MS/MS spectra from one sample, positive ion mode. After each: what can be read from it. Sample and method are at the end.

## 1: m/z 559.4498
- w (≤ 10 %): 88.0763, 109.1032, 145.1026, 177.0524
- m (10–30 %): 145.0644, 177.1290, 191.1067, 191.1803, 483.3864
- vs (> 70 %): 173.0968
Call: Small ions: 88.0763 C4H10NO+. Elutes at 15.1 min.

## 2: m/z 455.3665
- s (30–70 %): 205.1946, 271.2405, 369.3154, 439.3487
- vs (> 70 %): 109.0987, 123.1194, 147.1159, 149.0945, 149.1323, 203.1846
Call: Not annotated. Elutes at 15.1 min.

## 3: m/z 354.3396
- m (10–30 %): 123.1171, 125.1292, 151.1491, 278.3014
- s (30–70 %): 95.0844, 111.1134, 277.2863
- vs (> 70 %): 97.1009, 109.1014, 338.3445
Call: Ion formula C22H44NO2+; adduct and structure open. Elutes at 15.2 min.

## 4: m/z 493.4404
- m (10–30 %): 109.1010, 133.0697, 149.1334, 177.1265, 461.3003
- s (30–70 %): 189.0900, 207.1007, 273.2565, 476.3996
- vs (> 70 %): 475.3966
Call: Small ions: 109.1010 C8H13+. Elutes at 15.2 min.

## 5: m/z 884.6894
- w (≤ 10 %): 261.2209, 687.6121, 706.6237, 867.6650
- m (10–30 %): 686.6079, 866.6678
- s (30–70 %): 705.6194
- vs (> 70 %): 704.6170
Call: Tentatively the lipid HexCer 44:3;O5 (C50H93NO11, [M+H]+). Elutes at 15.2 min.
Peaks: m/z 686.6079 C44H80NO4+

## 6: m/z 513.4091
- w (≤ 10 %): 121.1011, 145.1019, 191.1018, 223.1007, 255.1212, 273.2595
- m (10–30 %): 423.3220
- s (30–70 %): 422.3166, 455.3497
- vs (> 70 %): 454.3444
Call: Tentative composition C32H53N2O3+. Another ion of the same compound would help confirm this. Elutes at 15.3 min.
Peaks: m/z 454.3444 C30H46O3+•; m/z 422.3166 C29H42O2+•; m/z 145.1019 C11H13+

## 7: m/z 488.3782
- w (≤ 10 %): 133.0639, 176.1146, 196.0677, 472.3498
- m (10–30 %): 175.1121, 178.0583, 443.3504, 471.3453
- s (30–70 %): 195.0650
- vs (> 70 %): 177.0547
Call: Likely formula C30H46O4 ([M+NH4]+, ion C30H50NO4+). Elutes at 15.3 min.
Peaks: m/z 471.3453 C30H47O4+ loss of NH3; m/z 443.3504 C29H47O3+ loss of CH3NO; m/z 195.0650 C10H11O4+; m/z 177.0547 C10H9O3+; m/z 175.1121 C12H15O+

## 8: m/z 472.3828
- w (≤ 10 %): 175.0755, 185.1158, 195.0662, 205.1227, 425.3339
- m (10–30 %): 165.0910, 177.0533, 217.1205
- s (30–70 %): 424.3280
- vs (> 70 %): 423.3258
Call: [M+NH4]+ of C30H46O3; a weak lead is COCc1c(O)c(C)c(C)c2c1CCC(C)(CCC=C(C)CCC=C(C)CCC=C(C)C)O2 or something close to it. Elutes at 15.3 min.
Ranked candidates for C30H46O3 [M+NH4]+: COCc1c(O)c(C)c(C)c2c1CCC(C)(CCC=C(C)CCC=C(C)CCC=C(C)C)O2 (0.15); not listed (0.85)
Peaks: m/z 423.3258 C29H43O2+ loss of CH7NO; m/z 205.1227 C13H17O2+; m/z 175.0755 C11H11O2+; m/z 165.0910 C10H13O2+

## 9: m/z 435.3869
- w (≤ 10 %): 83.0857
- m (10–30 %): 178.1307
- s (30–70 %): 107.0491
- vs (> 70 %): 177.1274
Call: Tentative composition C28H51O3+. A better scan would help confirm this. Elutes at 15.3 min.
Peaks: m/z 177.1274 C12H17O+; m/z 107.0491 C7H7O+; m/z 83.0857 C6H11+

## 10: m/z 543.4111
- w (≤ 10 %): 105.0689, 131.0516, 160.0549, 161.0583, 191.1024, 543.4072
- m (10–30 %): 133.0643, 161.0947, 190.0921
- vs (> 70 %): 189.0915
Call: Tentative composition C34H55O5+. A better scan would help confirm this. Elutes at 15.4 min.
Peaks: m/z 543.4072 precursor; m/z 189.0915 C12H13O2+; m/z 133.0643 C9H9O+

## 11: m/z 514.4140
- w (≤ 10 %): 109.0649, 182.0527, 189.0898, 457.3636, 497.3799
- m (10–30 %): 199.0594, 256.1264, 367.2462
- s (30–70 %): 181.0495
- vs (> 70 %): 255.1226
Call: Likely formula C29H52O6 ([M+NH4]+, ion C29H56NO6+). Elutes at 15.4 min.
Peaks: m/z 255.1226 C13H19O5+; m/z 199.0594 C9H11O5+; m/z 181.0495 C9H9O4+; m/z 109.0649 C7H9O+

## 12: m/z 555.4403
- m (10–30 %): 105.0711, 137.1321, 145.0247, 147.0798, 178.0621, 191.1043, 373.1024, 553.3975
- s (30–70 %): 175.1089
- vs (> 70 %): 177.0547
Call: Tentative composition C31H59N2O6+. Another ion of the same compound would help confirm this. Elutes at 15.4 min.
Peaks: m/z 178.0621 C10H10O3+•; m/z 177.0547 C10H9O3+; m/z 175.1089 C7H15N2O3+; m/z 147.0798 C10H11O+; m/z 145.0247 C4H5N2O4+; m/z 137.1321 C10H17+

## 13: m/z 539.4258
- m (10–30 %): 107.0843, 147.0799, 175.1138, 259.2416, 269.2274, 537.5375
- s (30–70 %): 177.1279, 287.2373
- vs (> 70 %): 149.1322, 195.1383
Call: No confident match or formula. Elutes at 15.6 min.

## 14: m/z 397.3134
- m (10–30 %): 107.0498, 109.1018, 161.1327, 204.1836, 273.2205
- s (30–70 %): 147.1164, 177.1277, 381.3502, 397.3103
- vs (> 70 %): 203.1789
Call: Ion formula C27H41O2+; adduct and structure open. A better scan would help confirm this. Elutes at 15.6 min.
Peaks: m/z 397.3103 precursor; m/z 273.2205 C19H29O+; m/z 203.1789 C15H23+; m/z 177.1277 C12H17O+; m/z 161.1327 C12H17+; m/z 109.1018 C8H13+; m/z 107.0498 C7H7O+

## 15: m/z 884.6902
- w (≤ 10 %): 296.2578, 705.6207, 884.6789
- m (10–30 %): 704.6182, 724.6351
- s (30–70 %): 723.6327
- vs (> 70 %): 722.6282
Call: Precursor loses C6H10O5 to 722.6282, C6H12O6 to 704.6182. Elutes at 15.7 min.

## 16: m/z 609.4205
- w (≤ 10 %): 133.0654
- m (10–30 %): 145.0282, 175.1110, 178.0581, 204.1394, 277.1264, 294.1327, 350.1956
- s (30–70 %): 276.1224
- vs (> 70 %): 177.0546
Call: Ion formula C38H57O6+; adduct and structure open. A better scan would help confirm this. Some main peaks are unassigned, so the spectrum may be mixed. Elutes at 15.7 min.

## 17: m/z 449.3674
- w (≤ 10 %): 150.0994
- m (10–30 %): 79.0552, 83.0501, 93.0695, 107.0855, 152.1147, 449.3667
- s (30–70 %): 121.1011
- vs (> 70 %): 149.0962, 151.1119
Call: Tentative formulas, best first: C28H49O4+ (73% of fragment height). Top candidate: [M+H]+ of C28H48O4. Under C28H49O4+: assigned ions: 151.1119 C10H15O+, 149.0962 C10H13O+, 107.0855 C8H11+, 93.0695 C7H9+, 83.0501 C5H7O+, 79.0552 C6H7+. Elutes at 15.8 min.

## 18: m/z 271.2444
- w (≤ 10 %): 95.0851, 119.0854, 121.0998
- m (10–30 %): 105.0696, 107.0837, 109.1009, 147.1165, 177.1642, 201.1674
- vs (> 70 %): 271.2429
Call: Ion formula C20H31+; adduct and structure open. Elutes at 15.8 min.

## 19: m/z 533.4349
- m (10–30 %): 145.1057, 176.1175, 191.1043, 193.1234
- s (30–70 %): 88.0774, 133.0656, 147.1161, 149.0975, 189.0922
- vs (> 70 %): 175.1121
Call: Unassigned. Elutes at 15.9 min.

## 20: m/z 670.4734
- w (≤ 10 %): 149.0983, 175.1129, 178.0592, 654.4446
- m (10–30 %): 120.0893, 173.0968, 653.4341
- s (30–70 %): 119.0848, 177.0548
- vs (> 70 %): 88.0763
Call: Ion formula C40H64NO7+; adduct and structure open. A better scan would help confirm this. Elutes at 15.9 min.
Peaks: m/z 177.0548 C10H9O3+; m/z 175.1129 C12H15O+; m/z 173.0968 C12H13O+; m/z 119.0848 C9H11+

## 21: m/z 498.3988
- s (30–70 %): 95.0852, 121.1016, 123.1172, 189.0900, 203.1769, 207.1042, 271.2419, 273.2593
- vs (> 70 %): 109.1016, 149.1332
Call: Tentative composition C32H52NO3+. Elutes at 15.9 min.
Ranked candidates for C32H51NO3 [M+H]+: C=C(C)C1CCC2(C=NO)CCC3(C)C(CCC4C5(C)CCC(OC(C)=O)C(C)(C)C5CCC43C)C12 (0.15); CC(=O)OC1CCC2(C)C(CCC3(C)C2CC=C2C4C(C)C(C)CCC4(C)CCC23C)C1(C)C(N)=O (0.04); not listed (0.81)
Peaks: m/z 273.2593 C20H33+; m/z 271.2419 C20H31+; m/z 207.1042 C15H13N+•; m/z 123.1172 C9H15+; m/z 109.1016 C8H13+; m/z 95.0852 C7H11+

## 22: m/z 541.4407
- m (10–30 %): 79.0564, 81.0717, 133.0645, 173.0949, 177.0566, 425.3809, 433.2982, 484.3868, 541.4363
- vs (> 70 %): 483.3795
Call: No annotation. Elutes at 15.9 min.

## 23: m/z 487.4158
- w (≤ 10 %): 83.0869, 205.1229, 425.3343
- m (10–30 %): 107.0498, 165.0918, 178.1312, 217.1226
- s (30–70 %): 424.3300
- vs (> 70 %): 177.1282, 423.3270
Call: Small ions: 165.0918 C10H13O2+, 107.0498 C7H7O+. Elutes at 16.1 min.

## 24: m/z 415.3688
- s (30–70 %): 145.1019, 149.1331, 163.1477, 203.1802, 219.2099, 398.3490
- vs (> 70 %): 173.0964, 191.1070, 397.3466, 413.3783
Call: Small ions: 163.1477 C12H19+, 145.1019 C11H13+. Elutes at 16.1 min.

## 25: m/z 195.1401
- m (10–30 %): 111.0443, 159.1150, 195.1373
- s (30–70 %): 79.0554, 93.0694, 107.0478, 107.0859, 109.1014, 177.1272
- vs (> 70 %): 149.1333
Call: Likely formula C12H18O2 ([M+H]+, ion C12H19O2+). Elutes at 16.1 min.
Peaks: m/z 195.1373 precursor; m/z 177.1272 C12H17O+ loss of H2O; m/z 111.0443 C6H7O2+ loss of C6H12; m/z 109.1014 C8H13+ loss of C4H6O2; m/z 107.0859 C8H11+ loss of C4H8O2; m/z 93.0694 C7H9+

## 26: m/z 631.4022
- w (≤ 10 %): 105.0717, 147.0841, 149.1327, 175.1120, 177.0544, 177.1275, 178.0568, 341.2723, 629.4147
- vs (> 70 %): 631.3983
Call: Tentative composition C38H56NaO6+. Another ion of the same compound would help confirm this. Elutes at 16.2 min.
Peaks: m/z 631.3983 precursor; m/z 177.1275 C12H17O+; m/z 177.0544 C10H9O3+; m/z 175.1120 C12H15O+

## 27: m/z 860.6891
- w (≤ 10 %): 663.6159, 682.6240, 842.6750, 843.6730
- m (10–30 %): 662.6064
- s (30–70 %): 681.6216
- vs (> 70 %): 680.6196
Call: Tentatively the lipid HexCer 42:1;O5 (C48H93NO11, [M+H]+). Elutes at 16.3 min.
Peaks: m/z 842.6750 C48H92NO10+ loss of H2O; m/z 680.6196 C42H82NO5+; m/z 662.6064 C42H80NO4+

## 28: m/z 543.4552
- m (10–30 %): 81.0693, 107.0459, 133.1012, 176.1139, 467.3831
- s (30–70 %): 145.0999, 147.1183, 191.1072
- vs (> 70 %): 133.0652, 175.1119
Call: Tentative composition C34H59N2O3+. A better scan would help confirm this. Elutes at 16.3 min.
Peaks: m/z 191.1072 C12H15O2+; m/z 175.1119 C12H15O+; m/z 133.1012 C10H13+; m/z 133.0652 C9H9O+; m/z 107.0459 C2H7N2O3+; m/z 81.0693 C6H9+

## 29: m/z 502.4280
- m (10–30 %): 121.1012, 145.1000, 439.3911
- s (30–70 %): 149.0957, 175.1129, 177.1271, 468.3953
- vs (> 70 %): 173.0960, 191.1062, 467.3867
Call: Tentative composition C32H56NO3+. A better scan would help confirm this. Elutes at 16.4 min.
Peaks: m/z 468.3953 C32H52O2+•; m/z 467.3867 C32H51O2+ loss of H2O + NH3; m/z 191.1062 C12H15O2+; m/z 177.1271 C12H17O+; m/z 175.1129 C12H15O+; m/z 173.0960 C12H13O+; m/z 149.0957 C10H13O+

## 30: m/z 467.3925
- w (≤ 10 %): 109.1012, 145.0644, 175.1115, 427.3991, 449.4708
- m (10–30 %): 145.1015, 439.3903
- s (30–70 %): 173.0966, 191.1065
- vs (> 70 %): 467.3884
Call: Tentative composition C32H51O2+. Elutes at 16.5 min.
Peaks: m/z 467.3884 precursor; m/z 191.1065 C12H15O2+; m/z 175.1115 C12H15O+; m/z 173.0966 C12H13O+; m/z 145.1015 C11H13+; m/z 145.0644 C10H9O+; m/z 109.1012 C8H13+

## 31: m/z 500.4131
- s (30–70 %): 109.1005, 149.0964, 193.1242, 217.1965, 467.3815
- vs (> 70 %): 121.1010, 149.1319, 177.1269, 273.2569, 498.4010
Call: Likely formula C32H50O3 ([M+NH4]+, ion C32H54NO3+). Elutes at 16.5 min.
Peaks: m/z 273.2569 C20H33+; m/z 177.1269 C12H17O+; m/z 149.0964 C10H13O+; m/z 109.1005 C8H13+

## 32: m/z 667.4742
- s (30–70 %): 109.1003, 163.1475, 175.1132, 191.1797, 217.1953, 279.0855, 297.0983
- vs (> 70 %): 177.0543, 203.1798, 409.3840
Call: Small ions: 163.1475 C12H19+. Elutes at 16.6 min.

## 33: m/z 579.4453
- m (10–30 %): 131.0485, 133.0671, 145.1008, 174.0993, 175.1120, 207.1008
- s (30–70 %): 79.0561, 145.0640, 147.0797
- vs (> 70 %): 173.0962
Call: Small ions: 145.1008 C11H13+. Elutes at 16.6 min.

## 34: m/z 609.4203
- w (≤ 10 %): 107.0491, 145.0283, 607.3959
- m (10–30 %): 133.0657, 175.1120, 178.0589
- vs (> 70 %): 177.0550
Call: Tentative composition C38H57O6+. Elutes at 16.6 min.
Peaks: m/z 177.0550 C10H9O3+; m/z 175.1120 C12H15O+; m/z 145.0283 C9H5O2+; m/z 133.0657 C9H9O+; m/z 107.0491 C7H7O+

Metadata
Species: Euphorbia hyssopifolia
Acquired on: Maxis II q-TOF
Preparation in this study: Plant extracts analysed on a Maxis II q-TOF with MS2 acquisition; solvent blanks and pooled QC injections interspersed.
Sample metadata: material: stem
Project: Various plant parts
Repository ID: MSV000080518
